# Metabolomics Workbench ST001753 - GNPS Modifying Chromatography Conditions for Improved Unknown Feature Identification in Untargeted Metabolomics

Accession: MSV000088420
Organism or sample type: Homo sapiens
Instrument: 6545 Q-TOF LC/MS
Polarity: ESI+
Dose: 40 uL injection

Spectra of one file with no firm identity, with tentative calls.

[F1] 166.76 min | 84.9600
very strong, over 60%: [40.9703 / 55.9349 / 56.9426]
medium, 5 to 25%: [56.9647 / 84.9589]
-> Reads as inorganic or metal-containing ion.

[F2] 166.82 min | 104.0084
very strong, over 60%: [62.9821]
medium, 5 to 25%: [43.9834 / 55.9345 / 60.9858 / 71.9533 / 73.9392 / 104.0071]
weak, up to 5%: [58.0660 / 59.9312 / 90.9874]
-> Reads as inorganic or metal-containing ion.

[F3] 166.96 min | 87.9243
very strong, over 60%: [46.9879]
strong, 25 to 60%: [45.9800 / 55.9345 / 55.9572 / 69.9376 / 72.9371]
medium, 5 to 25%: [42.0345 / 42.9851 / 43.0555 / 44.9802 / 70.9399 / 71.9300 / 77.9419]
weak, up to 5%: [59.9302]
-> Reads as inorganic or metal-containing ion.

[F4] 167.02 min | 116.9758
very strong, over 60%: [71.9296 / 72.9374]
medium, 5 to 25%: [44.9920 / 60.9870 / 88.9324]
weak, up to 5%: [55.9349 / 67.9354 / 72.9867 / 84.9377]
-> Reads as inorganic or metal-containing ion.

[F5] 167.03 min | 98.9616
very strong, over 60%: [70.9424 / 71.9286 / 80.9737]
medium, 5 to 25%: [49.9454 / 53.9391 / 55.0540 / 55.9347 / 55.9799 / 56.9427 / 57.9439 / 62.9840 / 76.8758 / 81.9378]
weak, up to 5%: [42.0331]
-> Reads as inorganic or metal-containing ion.

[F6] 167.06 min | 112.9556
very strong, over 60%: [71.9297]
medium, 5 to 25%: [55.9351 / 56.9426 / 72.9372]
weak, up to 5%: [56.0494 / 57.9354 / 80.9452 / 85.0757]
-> Reads as inorganic or metal-containing ion.

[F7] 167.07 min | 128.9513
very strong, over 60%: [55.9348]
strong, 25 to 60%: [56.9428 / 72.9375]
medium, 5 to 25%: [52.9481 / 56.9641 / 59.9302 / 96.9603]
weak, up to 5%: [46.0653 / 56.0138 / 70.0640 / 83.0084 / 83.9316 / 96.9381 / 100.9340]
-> Reads as inorganic or metal-containing ion.

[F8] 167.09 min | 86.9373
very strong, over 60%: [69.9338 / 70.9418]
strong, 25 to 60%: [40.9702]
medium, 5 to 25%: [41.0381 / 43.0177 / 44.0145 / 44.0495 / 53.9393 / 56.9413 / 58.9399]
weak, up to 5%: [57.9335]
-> Unknown.

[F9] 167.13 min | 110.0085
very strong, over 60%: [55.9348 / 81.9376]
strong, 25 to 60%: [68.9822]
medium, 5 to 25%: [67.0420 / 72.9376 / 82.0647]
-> Reads as inorganic or metal-containing ion.

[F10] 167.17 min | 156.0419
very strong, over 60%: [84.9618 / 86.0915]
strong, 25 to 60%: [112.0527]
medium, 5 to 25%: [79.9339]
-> Best ion formula, uncertain: C3H11NO4P+. Much of the strong signal is not assigned to this ion.

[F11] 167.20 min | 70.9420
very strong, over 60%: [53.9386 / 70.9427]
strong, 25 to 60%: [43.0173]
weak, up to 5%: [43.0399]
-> Reads as inorganic or metal-containing ion.

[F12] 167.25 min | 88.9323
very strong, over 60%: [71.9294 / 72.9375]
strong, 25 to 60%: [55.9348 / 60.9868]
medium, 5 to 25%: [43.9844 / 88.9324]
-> Reads as inorganic or metal-containing ion.

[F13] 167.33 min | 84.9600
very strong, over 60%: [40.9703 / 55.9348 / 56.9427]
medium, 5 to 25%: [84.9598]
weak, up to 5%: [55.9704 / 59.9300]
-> Reads as inorganic or metal-containing ion.

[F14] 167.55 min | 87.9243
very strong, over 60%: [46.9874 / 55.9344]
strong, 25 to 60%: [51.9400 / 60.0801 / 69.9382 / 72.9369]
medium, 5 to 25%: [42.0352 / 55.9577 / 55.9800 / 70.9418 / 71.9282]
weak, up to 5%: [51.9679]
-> Reads as inorganic or metal-containing ion.

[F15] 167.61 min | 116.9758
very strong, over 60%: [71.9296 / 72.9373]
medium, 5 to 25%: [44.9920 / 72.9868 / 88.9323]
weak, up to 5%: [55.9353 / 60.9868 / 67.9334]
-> Reads as inorganic or metal-containing ion.

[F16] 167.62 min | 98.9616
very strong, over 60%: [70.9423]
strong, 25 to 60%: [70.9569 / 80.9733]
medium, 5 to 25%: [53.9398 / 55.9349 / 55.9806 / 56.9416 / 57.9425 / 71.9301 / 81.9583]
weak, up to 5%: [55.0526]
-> Reads as inorganic or metal-containing ion.

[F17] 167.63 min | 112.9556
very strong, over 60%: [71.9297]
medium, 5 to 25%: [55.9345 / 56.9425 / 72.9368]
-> Reads as inorganic or metal-containing ion.

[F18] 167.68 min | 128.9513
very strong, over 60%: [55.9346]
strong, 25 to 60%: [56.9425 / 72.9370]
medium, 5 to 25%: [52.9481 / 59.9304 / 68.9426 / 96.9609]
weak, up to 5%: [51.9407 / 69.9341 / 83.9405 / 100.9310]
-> Reads as inorganic or metal-containing ion.

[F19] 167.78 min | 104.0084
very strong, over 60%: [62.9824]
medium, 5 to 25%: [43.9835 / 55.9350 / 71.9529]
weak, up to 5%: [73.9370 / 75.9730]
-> Reads as inorganic or metal-containing ion.

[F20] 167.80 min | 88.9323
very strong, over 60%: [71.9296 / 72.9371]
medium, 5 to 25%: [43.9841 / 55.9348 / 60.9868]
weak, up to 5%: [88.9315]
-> Reads as inorganic or metal-containing ion.

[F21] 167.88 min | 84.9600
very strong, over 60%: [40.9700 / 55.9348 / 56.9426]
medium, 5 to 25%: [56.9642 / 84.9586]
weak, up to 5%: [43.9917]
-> Reads as inorganic or metal-containing ion.

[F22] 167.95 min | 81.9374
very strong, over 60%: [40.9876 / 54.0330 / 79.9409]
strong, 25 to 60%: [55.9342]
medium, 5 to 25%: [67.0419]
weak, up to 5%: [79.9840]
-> Reads as inorganic or metal-containing ion. A better scan would help confirm this.

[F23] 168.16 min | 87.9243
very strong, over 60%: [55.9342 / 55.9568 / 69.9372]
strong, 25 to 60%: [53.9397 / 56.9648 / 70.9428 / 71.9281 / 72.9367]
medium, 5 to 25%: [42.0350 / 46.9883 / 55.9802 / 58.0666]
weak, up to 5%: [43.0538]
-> Reads as inorganic or metal-containing ion.

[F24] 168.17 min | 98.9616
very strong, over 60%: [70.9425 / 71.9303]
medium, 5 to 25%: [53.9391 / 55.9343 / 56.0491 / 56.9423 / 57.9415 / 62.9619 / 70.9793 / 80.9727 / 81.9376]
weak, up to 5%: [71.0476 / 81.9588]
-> Reads as inorganic or metal-containing ion.

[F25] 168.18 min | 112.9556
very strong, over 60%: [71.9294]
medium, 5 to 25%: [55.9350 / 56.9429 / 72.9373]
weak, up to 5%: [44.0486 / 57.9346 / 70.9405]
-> Reads as inorganic or metal-containing ion.

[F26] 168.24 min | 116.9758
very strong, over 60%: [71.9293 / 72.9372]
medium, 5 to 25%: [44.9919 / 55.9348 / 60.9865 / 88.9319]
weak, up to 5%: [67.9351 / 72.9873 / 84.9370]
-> Reads as inorganic or metal-containing ion.

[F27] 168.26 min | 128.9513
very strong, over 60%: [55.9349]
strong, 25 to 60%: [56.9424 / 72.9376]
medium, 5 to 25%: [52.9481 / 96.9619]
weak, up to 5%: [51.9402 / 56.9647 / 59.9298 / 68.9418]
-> Reads as inorganic or metal-containing ion.

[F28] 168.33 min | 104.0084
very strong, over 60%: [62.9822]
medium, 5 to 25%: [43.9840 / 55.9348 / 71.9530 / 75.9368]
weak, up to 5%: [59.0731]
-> Reads as inorganic or metal-containing ion.

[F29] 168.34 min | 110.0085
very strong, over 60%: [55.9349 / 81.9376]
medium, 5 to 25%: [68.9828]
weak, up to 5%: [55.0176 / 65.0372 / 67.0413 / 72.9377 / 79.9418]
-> Reads as inorganic or metal-containing ion.
